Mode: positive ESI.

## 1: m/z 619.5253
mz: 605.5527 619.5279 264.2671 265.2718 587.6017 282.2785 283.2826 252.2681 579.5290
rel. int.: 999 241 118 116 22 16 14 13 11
Best ion formula, uncertain: C37H72NaO5+. A better scan would help confirm this. Much of the strong signal is not assigned to this ion. Eluted at 8.4 min.

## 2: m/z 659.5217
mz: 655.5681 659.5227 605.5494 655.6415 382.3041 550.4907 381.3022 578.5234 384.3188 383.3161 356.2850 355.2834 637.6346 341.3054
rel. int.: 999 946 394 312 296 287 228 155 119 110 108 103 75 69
Best ion formula, uncertain: C39H72NaO6+. A better scan would help confirm this. Eluted at 8.4 min.

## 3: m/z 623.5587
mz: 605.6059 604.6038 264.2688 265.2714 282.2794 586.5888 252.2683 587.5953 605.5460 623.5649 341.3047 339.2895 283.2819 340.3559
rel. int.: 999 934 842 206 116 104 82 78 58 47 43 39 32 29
Best ion formula, uncertain: C39H75O5+. Much of the strong signal is not assigned to this ion. Eluted at 8.4 min.

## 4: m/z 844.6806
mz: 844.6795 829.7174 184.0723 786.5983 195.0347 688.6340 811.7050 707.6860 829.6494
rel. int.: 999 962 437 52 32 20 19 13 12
Ion formula C48H95NO8P+; adduct and structure open. Eluted at 8.5 min.

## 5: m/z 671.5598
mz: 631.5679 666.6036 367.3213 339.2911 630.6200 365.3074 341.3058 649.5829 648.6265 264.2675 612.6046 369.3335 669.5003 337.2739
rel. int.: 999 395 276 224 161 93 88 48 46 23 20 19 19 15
Best ion formula, uncertain: C41H76NaO5+. Estimated probability 0.54. Eluted at 8.5 min.
Peaks:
- m/z 339.2911 C21H39O3+
- m/z 341.3058 C21H41O3+
- m/z 365.3074 C23H41O3+
- m/z 367.3213 C23H43O3+

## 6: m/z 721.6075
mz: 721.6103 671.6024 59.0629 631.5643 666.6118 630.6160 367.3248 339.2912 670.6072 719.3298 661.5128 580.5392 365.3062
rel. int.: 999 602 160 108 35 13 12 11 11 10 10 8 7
Best ion formula, uncertain: C43H81N2O6+. This ion alone may not settle the call. Eluted at 8.5 min.

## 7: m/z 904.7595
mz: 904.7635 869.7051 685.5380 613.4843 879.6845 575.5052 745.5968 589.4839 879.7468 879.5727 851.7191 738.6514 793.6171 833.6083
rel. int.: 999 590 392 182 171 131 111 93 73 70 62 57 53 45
Ion formula C55H102NO8+; adduct and structure open. A better scan would help confirm this. Eluted at 8.5 min.

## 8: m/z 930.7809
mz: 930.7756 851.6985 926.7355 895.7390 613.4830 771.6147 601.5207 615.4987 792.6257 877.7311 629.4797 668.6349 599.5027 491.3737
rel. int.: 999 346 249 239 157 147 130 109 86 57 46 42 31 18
Ion formula C57H104NO8+; adduct and structure open. Likely class: Glycerolipids. A better scan would help confirm this. Estimated probability 0.92. Eluted at 8.5 min.
Peaks:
- m/z 491.3737 C30H51O5+
- m/z 599.5027 C39H67O4+
- m/z 601.5207 C39H69O4+
- m/z 613.4830 C39H65O5+
- m/z 615.4987 C39H67O5+
- m/z 629.4797 C39H65O6+
- m/z 668.6349 C45H82NO2+
- m/z 771.6147 C48H83O7+ (C9H21NO lost)
- m/z 851.6985 C54H93NO6+•
- m/z 877.7311 C57H97O6+ (2 H2O + NH3 lost)
- m/z 895.7390 C57H99O7+ (H2O + NH3 lost)
- m/z 930.7756 C57H104NO8+ precursor

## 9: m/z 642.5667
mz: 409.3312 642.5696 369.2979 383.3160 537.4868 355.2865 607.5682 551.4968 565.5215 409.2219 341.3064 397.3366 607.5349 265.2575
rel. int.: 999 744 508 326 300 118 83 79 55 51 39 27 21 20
Ion formula C38H76NO6+; adduct and structure open. Eluted at 8.6 min.

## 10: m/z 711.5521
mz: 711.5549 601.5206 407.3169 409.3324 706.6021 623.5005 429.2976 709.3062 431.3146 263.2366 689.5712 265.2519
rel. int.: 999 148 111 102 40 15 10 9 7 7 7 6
Best ion formula, uncertain: C43H76NaO6+. Eluted at 8.6 min.
Peaks:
- m/z 263.2366 C18H31O+
- m/z 407.3169 C25H43O4+
- m/z 409.3324 C25H45O4+
- m/z 429.2976 C25H42NaO4+
- m/z 711.5549 C43H76NaO6+ precursor

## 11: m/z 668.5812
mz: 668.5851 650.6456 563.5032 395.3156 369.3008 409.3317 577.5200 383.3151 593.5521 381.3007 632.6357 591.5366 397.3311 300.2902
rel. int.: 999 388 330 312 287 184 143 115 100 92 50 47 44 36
Ion formula C40H78NO6+; adduct and structure open. Estimated probability 0.97. Eluted at 8.6 min.
Peaks:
- m/z 300.2902 C18H38NO2+
- m/z 369.3008 C22H41O4+
- m/z 381.3007 C23H41O4+
- m/z 383.3151 C23H43O4+
- m/z 395.3156 C24H43O4+
- m/z 397.3311 C24H45O4+
- m/z 409.3317 C25H45O4+
- m/z 563.5032 C36H67O4+ (C4H11NO2 lost)
- m/z 577.5200 C37H69O4+ (C3H9NO2 lost)
- m/z 591.5366 C38H71O4+ (C2H7NO2 lost)
- m/z 593.5521 C38H73O4+ (C2H5NO2 lost)
- m/z 668.5851 C40H78NO6+ precursor

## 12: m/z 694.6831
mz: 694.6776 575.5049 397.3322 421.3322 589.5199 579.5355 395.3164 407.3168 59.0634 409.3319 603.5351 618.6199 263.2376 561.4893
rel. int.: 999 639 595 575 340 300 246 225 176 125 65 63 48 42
Reads as inorganic or metal-containing ion. A better scan would help confirm this. Estimated probability 0.78. Eluted at 8.7 min.

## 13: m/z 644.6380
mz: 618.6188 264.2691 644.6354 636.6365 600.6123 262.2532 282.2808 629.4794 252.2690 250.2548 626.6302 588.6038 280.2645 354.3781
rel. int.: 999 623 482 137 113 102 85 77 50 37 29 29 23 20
Best ion formula, uncertain: C43H82NO2+. Estimated probability 0.68. Eluted at 8.7 min.
Peaks:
- m/z 252.2690 C17H34N+
- m/z 262.2532 C18H32N+
- m/z 264.2691 C18H34N+
- m/z 282.2808 C18H36NO+
- m/z 618.6188 C41H80NO2+ (C2H2 lost)
- m/z 644.6354 C43H82NO2+ precursor

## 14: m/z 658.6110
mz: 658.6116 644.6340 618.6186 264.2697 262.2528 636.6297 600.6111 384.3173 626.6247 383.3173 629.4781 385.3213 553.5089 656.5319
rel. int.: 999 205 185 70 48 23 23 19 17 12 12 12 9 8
Ion formula C41H81NNaO3+; adduct and structure open. Likely class: Sphingolipids. A better scan would help confirm this. Estimated probability 0.95. Eluted at 8.7 min.
Peaks:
- m/z 262.2528 C18H32N+
- m/z 264.2697 C18H34N+
- m/z 600.6111 C41H78NO+ (H3NaO2 lost)
- m/z 658.6116 C41H81NNaO3+ precursor

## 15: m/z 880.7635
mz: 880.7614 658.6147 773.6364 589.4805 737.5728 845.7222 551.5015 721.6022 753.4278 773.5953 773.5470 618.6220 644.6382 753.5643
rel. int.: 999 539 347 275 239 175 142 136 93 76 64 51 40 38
Ion formula C53H102NO8+; adduct and structure open. A better scan would help confirm this. Eluted at 8.7 min.

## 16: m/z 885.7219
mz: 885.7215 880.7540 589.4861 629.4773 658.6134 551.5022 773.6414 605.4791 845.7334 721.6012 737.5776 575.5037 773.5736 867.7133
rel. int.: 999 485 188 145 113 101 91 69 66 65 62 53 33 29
Best ion formula, uncertain: C55H97O8+. This ion alone may not settle the call. Estimated probability 0.63. Eluted at 8.7 min.
Peaks:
- m/z 551.5022 C35H67O4+
- m/z 575.5037 C37H67O4+
- m/z 589.4861 C37H65O5+
- m/z 605.4791 C37H65O6+
- m/z 629.4773 C39H65O6+
- m/z 721.6012 C44H81O7+ (C11H16O lost)
- m/z 773.6414 C52H85O4+ (C3H12O4 lost)
- m/z 885.7215 C55H97O8+ precursor

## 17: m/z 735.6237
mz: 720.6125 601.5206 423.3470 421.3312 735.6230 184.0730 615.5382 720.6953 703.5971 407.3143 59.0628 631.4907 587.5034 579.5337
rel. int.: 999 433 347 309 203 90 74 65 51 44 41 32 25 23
Formula candidates: C44H83N2O6+ 0.11. Eluted at 8.7 min.

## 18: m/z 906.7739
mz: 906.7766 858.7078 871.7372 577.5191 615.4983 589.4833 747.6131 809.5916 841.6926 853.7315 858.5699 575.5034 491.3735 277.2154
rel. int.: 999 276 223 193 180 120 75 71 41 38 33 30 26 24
Ion formula C55H104NO8+; adduct and structure open. Likely class: Glycerolipids. Estimated probability 0.99. Eluted at 8.8 min.
Peaks:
- m/z 277.2154 C18H29O2+
- m/z 491.3735 C30H51O5+
- m/z 575.5034 C37H67O4+
- m/z 577.5191 C37H69O4+
- m/z 589.4833 C37H65O5+
- m/z 747.6131 C46H83O7+ (C9H21NO lost)
- m/z 853.7315 C55H97O6+ (2 H2O + NH3 lost)
- m/z 871.7372 C55H99O7+ (H2O + NH3 lost)
- m/z 906.7766 C55H104NO8+ precursor

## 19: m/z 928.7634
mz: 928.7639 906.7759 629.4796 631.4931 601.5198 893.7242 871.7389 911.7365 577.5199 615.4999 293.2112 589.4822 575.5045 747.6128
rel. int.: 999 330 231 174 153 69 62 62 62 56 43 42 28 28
Ion formula C55H103NNaO8+; adduct and structure open. This ion alone may not settle the call. Estimated probability 0.96. Eluted at 8.8 min.
Peaks:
- m/z 293.2112 C18H29O3+
- m/z 629.4796 C37H66NaO6+
- m/z 911.7365 C55H100NaO8+ (NH3 lost)
- m/z 928.7639 C55H103NNaO8+ precursor

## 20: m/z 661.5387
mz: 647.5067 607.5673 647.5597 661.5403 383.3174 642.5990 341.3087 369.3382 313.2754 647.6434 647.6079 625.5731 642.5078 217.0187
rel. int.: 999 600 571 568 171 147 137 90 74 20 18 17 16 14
Ion formula C39H74NaO6+; adduct and structure open. This ion alone may not settle the call. Much of the strong signal is not assigned to this ion. Eluted at 8.8 min.

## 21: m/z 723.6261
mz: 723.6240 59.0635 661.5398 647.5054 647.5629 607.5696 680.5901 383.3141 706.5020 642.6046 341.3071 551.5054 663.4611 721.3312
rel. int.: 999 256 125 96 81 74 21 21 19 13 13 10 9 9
Best ion formula, uncertain: C43H83N2O6+. This ion alone may not settle the call. Eluted at 8.8 min.

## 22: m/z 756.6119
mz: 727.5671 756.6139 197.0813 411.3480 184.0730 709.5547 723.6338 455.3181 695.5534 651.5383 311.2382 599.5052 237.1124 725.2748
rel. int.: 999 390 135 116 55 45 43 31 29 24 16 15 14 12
Best ion formula, uncertain: C47H82NO6+. A better scan would help confirm this. Much of the strong signal is not assigned to this ion. Eluted at 8.8 min.

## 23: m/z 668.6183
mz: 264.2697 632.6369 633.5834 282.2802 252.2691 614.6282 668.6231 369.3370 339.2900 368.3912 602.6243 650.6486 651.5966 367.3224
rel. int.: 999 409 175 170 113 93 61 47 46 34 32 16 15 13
Best ion formula, uncertain: C41H82NO5+. Estimated probability 0.65. Eluted at 8.9 min.
Peaks:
- m/z 252.2691 C17H34N+
- m/z 264.2697 C18H34N+
- m/z 282.2802 C18H36NO+
- m/z 339.2900 C21H39O3+
- m/z 369.3370 C23H45O3+
- m/z 633.5834 C41H77O4+ (H2O + NH3 lost)
- m/z 668.6231 C41H82NO5+ precursor

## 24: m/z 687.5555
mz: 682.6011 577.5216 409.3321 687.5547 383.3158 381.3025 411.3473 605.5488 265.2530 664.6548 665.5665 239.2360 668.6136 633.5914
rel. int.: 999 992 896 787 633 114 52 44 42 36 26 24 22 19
Ion formula C41H76NaO6+; adduct and structure open. Likely class: Glycerolipids. Estimated probability 0.92. Eluted at 8.9 min.
Peaks:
- m/z 265.2530 C18H33O+
- m/z 381.3025 C23H41O4+
- m/z 409.3321 C25H45O4+
- m/z 577.5216 C37H69O4+ (C4H7NaO2 lost)
- m/z 687.5547 C41H76NaO6+ precursor

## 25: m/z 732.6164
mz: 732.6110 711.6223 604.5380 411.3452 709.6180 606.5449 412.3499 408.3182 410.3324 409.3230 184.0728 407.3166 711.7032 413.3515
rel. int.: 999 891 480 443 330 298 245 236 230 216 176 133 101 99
Best ion formula, uncertain: C45H82NO6+. A better scan would help confirm this. Eluted at 8.9 min.

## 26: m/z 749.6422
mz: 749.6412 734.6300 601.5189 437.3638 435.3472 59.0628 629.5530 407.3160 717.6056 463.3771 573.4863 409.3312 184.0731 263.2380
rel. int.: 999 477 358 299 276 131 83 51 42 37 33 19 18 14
Ion formula C45H85N2O6+; adduct and structure open. This ion alone may not settle the call. Estimated probability 0.91. Eluted at 8.9 min.
Peaks:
- m/z 407.3160 C25H43O4+
- m/z 409.3312 C25H45O4+
- m/z 435.3472 C27H47O4+
- m/z 437.3638 C27H49O4+
- m/z 629.5530 C41H73O4+ (C4H12N2O2 lost)
- m/z 749.6412 C45H85N2O6+ precursor

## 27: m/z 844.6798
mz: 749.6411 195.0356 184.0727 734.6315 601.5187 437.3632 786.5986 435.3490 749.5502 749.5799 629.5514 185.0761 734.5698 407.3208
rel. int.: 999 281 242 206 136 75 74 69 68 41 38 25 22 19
Likely formula C48H94NO8P ([M+H]+, ion C48H95NO8P+). Estimated probability 0.74. Eluted at 8.9 min.
Peaks:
- m/z 184.0727 C5H15NO4P+
- m/z 435.3490 C27H47O4+
- m/z 437.3632 C27H49O4+
- m/z 749.6411 C43H90O7P+ (C5H5NO lost)
- m/z 786.5986 C44H85NO8P+ (C4H10 lost)

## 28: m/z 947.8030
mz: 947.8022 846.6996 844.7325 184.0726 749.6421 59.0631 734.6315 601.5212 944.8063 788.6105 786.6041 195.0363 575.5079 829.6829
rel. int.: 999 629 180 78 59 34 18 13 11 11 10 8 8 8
Best ion formula, uncertain: C57H107N2O8+. This ion alone may not settle the call. Estimated probability 0.69. Eluted at 8.9 min.
Peaks:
- m/z 184.0726 C9H12O4+•
- m/z 749.6421 C45H85N2O6+ (C12H22O2 lost)
- m/z 846.6996 C52H94O8+•
- m/z 947.8022 C57H107N2O8+ precursor

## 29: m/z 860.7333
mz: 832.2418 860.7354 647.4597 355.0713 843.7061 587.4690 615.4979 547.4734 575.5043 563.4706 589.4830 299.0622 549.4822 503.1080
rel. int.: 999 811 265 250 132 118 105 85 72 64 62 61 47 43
Best ion formula, uncertain: C53H98NO7+. A better scan would help confirm this. Eluted at 9.0 min.

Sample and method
Sample origin: Rattus norvegicus
Preparation in this study: Lipid extraction from supraspinatus muscle.
Study design: Rats received bilateral rotator cuff tears of the supraspinatus muscle. Muscle lipidomes were profiled at 0, 10, 30 and 60 days after surgery to follow changes over time.
Material: supraspinatus muscle
Time: 30 days after surgery
Health: rotator cuff tear
Setting: right shoulder
Project: Metabolomics Workbench ST000666 - GNPS - Rat Rotator Cuff Lipidomics
Keywords: Metabolomics Workbench, ST000666, MS analysis
MassIVE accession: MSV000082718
